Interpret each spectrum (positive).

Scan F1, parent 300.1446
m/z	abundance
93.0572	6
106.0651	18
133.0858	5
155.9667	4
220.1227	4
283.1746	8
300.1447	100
Low-mass fragments fit 133.0858 C6H13O3+, 106.0651 C7H8N+. Formula: undetermined. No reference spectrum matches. Observed at 16.4 min.

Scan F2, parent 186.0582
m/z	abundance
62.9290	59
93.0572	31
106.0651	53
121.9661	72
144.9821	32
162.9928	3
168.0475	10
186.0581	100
Likely metal adduct ion. (p = 0.51). Observed at 16.4 min.

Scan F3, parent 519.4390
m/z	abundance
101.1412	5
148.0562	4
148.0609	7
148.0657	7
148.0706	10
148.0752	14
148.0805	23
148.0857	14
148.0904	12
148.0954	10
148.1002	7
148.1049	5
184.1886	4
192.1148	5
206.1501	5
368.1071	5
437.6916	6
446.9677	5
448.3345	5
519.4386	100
Formula: undetermined. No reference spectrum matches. Observed at 16.4 min.

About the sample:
Acquired on: Orbitrap Fusion Lumos
Preparation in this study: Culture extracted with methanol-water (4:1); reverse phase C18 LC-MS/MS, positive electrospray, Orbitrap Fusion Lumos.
Run type: medium control
Genotype: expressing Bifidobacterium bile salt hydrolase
Method: C18 reverse phase, positive ESI, Orbitrap Fusion Lumos
Bile acid set: conjugated (TG)
Extract: methanol-water (4:1)
Strain: BL21(DE3)
Material: bacterial culture
Title: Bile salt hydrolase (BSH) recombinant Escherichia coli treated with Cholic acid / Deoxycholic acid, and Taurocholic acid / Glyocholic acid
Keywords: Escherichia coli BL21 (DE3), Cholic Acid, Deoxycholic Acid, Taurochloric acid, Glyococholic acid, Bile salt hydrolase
